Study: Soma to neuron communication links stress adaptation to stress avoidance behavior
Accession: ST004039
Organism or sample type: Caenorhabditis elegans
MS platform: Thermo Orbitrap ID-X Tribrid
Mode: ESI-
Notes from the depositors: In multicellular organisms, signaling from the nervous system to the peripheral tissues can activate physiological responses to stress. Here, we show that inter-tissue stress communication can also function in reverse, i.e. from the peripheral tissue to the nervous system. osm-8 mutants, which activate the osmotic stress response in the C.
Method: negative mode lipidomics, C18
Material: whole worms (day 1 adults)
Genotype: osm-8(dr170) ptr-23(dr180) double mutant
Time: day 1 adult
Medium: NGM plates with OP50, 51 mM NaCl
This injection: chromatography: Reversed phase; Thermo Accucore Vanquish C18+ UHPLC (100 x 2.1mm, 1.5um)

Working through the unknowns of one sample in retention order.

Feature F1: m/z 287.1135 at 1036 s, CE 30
59.0138	100 <C2H3O2->
160.1062	5
185.9641	4
203.9743	11
227.9734	17
269.1237	4
287.1156	5 <precursor>
Identity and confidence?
Tentative composition C13H19O7-. The spectrum may be mixed.

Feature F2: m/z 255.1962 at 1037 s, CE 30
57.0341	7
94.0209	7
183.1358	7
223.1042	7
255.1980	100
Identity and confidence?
Tentative composition C15H27O3-. The spectrum may be mixed.

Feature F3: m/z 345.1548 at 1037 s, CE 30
59.0138	100 <C2H3O2->
87.0091	22 <C3H3O3->
113.0613	28 <C6H9O2->
149.8774	21
Which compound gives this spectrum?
Tentative composition C16H25O8-.

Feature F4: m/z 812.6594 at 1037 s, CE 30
89.0246	62 <C3H5O3->
101.0244	40 <C4H5O3->
113.0247	54 <C5H5O3->
143.0719	51 <C7H11O3->
156.0047	39
269.8681	35
281.2474	82
389.0898	40
423.0008	36
455.9544	38
469.9088	37
632.5989	100 <C41H78NO3->
650.6078	55 <C41H80NO4->
What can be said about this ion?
Probably HexCer 41:1;O3, C47H91NO9, as [M-H]-.

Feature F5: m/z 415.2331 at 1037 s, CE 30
59.0137	100 <C2H3O2->
87.0083	26 <C3H3O3->
244.9748	22
351.1176	19
377.4215	21
Identity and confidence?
Likely formula C20H34O6 ([M+HCOO]-, ion C21H35O8-). The spectrum may be mixed.
Candidates for C20H34O6 [M+HCOO]-, with the chance of each: Platenolide II, CCC1CC(C)C(O)C=CC=CCC(C)OC(=O)CC(O)C(OC)C1O 0.26; other 0.74

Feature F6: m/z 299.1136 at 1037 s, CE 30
56.0264	30
59.0139	100 <C2H3O2->
87.0087	56 <C3H3O3->
115.0202	27
125.1456	24
179.1222	29
217.0045	69
Which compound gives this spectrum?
Tentative composition C14H19O7-. A better scan would help confirm this. The spectrum may be mixed.

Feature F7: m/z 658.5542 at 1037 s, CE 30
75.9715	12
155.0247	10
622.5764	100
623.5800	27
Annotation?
Reads as inorganic or metal-containing ion.

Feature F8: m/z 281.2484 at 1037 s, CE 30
70.9939	1
72.0221	1
183.1391	1 <C11H19O2->
281.2486	100 <precursor>
What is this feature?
Tentative composition C18H33O2-. May be an in-source fragment.

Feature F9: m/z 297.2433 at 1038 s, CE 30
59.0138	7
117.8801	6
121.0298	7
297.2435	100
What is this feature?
Ion formula C18H33O3-; adduct and structure open. The spectrum may be mixed.

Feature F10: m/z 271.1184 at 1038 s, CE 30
59.0138	33 <C2H3O2->
73.0299	32 <C3H5O2->
107.9613	26
183.1034	25 <C10H15O3->
271.1194	100 <precursor>
What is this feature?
Tentative composition C13H19O6-.

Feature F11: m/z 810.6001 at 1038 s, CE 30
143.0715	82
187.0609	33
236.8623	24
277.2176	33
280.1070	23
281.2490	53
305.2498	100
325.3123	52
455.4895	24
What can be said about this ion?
Tentative composition C46H85NO8P-.

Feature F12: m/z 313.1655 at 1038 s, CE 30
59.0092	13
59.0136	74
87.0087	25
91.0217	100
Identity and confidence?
Tentative composition C16H25O6-. A better scan would help confirm this. The spectrum may be mixed.

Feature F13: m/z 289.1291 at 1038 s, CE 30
57.0347	5 <C3H5O->
59.0138	100 <C2H3O2->
60.0171	13
113.0612	6 <C6H9O2->
171.7901	4
186.9646	6
204.9737	6
289.1287	7 <precursor>
What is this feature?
Tentative composition C13H21O7-. A better scan would help confirm this. The spectrum may be mixed.

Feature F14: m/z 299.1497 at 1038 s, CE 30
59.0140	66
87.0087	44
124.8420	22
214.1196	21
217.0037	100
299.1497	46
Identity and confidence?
Tentative composition C15H23O6-. A better scan would help confirm this. The spectrum may be mixed.

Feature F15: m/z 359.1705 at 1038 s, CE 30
59.0138	100 <C2H3O2->
87.0087	23 <C3H3O3->
96.0516	14
245.0659	18 <C10H13O7->
255.0119	15
256.9619	17
286.8730	15
What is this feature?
Tentative composition C17H27O8-.

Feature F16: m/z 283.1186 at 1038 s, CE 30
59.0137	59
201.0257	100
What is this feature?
Ion formula C14H19O6-; adduct and structure open. A better scan would help confirm this. The spectrum may be mixed.

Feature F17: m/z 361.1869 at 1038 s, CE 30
59.0138	100 <C2H3O2->
62.0893	21
87.0088	19 <C3H3O3->
90.0979	25
99.0452	22 <C5H7O2->
205.2640	18
Which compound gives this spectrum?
Tentative composition C17H29O8-. The spectrum may be mixed.

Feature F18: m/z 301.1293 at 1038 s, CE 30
59.0138	100 <C2H3O2->
87.0089	35 <C3H3O3->
121.0296	48 <C7H5O2->
Identity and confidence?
Tentative composition C14H21O7-. The spectrum may be mixed.

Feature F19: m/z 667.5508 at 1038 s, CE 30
89.0258	24
163.0609	23 <C6H11O5->
255.2320	100 <C16H31O2->
283.2643	98 <C18H35O2->
622.5760	35
What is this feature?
Tentative composition C40H75O7-. A better scan would help confirm this.

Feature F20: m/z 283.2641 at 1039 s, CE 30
57.0344	1 <C3H5O->
99.0449	1 <C5H7O2->
283.2641	100 <precursor>
Best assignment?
Ion formula C18H35O2-; adduct and structure open. A better scan would help confirm this.

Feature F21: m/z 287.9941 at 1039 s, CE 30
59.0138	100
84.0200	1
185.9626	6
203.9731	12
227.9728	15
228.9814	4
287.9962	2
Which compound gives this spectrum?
Precursor loses C2H4O2 to 227.9728. Ranked ion formulas (unconfirmed): C8H8N3O5P2-, score 0.65. If right, neutral C8H9N3O5P2, [M-H]-. If C8H8N3O5P2-: fragment formulas: 227.9728 C6H4N3O3P2-, 203.9731 C4H4N3O3P2-, 59.0138 C2H3O2-. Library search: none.

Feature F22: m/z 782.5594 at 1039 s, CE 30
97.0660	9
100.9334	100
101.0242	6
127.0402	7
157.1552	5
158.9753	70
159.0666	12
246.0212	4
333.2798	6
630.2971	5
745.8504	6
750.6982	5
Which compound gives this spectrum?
No confident formula. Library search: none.

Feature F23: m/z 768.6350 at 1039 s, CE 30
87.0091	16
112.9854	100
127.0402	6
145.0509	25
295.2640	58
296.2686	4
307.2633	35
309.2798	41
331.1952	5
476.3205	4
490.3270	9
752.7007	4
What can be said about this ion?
No confident formula. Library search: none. The spectrum may be mixed.

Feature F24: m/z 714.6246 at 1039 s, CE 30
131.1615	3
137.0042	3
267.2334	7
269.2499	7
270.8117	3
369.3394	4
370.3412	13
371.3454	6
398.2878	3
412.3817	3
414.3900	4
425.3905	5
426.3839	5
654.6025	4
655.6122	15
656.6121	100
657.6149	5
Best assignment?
Tentative composition C42H84NO7-. Much of the strong signal is not assigned to this ion.

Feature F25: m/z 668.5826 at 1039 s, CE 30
121.0288	34 <C7H5O2->
329.6815	24
369.9870	25
534.1376	29
622.5772	100 <C39H76NO4->
Best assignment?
Tentative composition C40H78NO6-.
